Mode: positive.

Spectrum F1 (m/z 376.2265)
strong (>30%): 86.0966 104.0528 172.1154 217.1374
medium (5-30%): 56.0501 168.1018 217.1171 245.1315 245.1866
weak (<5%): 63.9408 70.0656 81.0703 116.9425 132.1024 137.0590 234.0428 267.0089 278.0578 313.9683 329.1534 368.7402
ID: Best ion formula, uncertain: C17H34N3O4S+. A better scan would help confirm this. RT 188 s.

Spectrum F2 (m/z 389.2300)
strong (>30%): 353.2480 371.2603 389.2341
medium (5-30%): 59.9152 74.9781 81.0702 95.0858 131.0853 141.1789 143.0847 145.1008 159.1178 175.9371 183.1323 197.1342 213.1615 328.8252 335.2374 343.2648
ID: Small ions: 145.1008 C11H13+, 131.0853 C10H11+, 95.0858 C7H11+, 81.0702 C6H9+. No confident formula. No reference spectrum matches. RT 189 s.

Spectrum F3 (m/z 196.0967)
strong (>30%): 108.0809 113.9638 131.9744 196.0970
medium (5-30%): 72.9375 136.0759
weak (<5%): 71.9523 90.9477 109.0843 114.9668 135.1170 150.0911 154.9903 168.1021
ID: The ion is C10H14NO3+. A better scan would help confirm this. Much of the strong signal is not assigned to this ion. RT 189 s.

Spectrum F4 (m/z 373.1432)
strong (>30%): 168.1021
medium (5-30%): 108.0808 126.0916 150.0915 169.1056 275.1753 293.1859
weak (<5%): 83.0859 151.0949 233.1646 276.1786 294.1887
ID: Precursor loses SO3 to 293.1859. Small ions: 150.0915 C9H12NO+, 126.0916 C7H12NO+, 108.0808 C7H10N+. Tentative formulas, best first: C16H25N2O6S+ (score 0.23, explains 84%). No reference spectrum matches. RT 190 s.

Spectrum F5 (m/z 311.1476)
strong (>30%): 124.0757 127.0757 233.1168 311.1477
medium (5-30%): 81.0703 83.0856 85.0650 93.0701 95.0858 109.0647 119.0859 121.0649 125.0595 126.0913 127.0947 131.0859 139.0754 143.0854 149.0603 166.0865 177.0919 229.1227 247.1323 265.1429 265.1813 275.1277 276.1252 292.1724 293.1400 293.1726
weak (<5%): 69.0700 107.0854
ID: Precursor loses 2 H2O to 275.1277, CH2O2 to 265.1429, CH2O2 + H2O to 247.1323. Small ions: 127.0757 C7H11O2+, 126.0913 C7H12NO+, 124.0757 C7H10NO+, 93.0701 C7H9+, 81.0703 C6H9+. Tentative formulas, best first: C11H24ClN4O4+ (score 0.14, explains 77%). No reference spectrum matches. RT 190 s.

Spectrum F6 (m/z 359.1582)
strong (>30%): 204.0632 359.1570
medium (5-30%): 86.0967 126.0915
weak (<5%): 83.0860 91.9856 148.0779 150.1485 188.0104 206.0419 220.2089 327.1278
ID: Likely formula C17H24N2O5 ([M+Na]+, ion C17H24N2NaO5+). A better scan would help confirm this. RT 191 s.

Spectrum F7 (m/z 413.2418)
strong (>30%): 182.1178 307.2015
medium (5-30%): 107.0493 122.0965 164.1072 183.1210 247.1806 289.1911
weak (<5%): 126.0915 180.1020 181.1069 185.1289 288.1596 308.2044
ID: Best ion formula, uncertain: C24H33N2O4+. RT 191 s.

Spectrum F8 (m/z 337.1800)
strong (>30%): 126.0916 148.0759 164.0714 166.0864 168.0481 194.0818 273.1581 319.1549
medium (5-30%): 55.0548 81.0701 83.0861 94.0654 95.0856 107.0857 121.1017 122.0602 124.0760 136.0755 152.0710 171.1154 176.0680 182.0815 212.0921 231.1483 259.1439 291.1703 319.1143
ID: Small ions: 136.0755 C8H10NO+, 126.0916 C7H12NO+, 124.0760 C7H10NO+, 121.1017 C9H13+, 94.0654 C6H8N+. No confident formula. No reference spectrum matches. RT 192 s.

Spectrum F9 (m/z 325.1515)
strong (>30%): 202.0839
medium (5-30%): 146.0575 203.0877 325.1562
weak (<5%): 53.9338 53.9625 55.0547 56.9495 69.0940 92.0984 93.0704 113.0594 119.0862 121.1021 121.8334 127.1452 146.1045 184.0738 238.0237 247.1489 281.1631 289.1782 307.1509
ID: Main product ions: 202.0839 C10H13NNaO2+, 146.0575 C7H9NNaO+. Likely formula C17H22N2O3 ([M+Na]+, ion C17H22N2NaO3+). RT 192 s.

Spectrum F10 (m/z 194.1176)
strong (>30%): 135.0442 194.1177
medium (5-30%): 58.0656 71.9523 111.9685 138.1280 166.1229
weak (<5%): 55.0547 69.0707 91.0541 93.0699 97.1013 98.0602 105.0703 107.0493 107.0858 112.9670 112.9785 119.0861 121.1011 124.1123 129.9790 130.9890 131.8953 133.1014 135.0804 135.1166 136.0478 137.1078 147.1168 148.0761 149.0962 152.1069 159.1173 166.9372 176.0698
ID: Precursor loses CO to 166.1229, C3H9N to 135.0442. Likely formula C11H16NO2 ([M]+, ion C11H16NO2+). RT 193 s.
Structure candidates for C11H16NO2 [M]+, most likely first: 48% (4-carboxyphenyl)methyl-trimethylazanium, C[N+](C)(C)Cc1ccc(C(=O)O)cc1; 3% (3-carboxyphenyl)methyl-trimethylazanium, C[N+](C)(C)Cc1cccc(C(=O)O)c1; 49% none of these

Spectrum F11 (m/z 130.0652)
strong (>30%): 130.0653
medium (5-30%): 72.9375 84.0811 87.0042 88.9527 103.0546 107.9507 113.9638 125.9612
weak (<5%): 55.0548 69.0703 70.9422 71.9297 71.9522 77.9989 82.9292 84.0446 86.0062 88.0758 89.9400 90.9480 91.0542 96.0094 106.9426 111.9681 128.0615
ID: Precursor loses HCN to 103.0546. Best ion formula, uncertain: C9H8N+. This spectrum alone may not be enough to confirm it. RT 193 s.

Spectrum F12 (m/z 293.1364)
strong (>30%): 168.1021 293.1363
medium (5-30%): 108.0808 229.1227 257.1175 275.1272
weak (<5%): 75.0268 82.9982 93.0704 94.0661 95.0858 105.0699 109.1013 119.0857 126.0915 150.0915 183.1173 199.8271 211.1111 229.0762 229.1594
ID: Precursor loses H2O to 275.1272. Small ions: 150.0915 C9H12NO+, 126.0915 C7H12NO+, 109.1013 C8H13+, 108.0808 C7H10N+, 95.0858 C7H11+. No confident formula. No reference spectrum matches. RT 193 s.

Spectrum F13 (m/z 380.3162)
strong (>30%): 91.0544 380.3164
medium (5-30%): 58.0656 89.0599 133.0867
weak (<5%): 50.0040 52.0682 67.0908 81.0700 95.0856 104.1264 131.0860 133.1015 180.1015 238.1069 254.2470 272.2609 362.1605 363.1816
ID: Best ion formula, uncertain: C23H42NO3+. RT 194 s.

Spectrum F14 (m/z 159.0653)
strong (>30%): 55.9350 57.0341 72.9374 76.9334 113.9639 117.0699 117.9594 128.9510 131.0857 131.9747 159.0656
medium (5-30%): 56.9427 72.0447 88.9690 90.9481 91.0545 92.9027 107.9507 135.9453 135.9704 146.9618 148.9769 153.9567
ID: Best ion formula, uncertain: C7H11O4+. A better scan would help confirm this. Much of the strong signal is not assigned to this ion. RT 194 s.

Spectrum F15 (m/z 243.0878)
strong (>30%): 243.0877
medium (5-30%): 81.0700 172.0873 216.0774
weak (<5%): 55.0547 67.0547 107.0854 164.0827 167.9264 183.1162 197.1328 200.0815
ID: Precursor loses HCN to 216.0774, HNCO to 200.0815. Likely lumichrome, Cc1cc2nc3[nH]c(=O)[nH]c(=O)c3nc2cc1C (C12H10N4O2, [M+H]+). Likely class: Pteridines and derivatives. RT 194 s.
Structure candidates for C12H10N4O2 [M+H]+, most likely first: 89% lumichrome, Cc1cc2nc3[nH]c(=O)[nH]c(=O)c3nc2cc1C; 11% none of these

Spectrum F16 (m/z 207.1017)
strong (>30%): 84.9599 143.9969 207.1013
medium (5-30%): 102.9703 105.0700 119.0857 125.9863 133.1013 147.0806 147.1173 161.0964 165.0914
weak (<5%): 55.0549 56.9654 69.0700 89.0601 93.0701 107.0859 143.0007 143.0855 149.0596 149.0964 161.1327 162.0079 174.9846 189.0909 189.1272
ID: Reads as calcium adduct ion (CaC6H19N2O3+). RT 194 s.

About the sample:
Source: Rattus norvegicus
Mass spectrometer: Q Exactive
Preparation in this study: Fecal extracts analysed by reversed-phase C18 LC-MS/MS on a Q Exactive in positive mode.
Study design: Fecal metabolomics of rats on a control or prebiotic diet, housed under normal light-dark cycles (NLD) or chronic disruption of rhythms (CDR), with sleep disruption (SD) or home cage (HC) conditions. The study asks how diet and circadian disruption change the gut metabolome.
This injection: setting: chronic disruption of rhythms; treatment: control diet; material: feces
Data set: ONR Primary - Rat - fecal
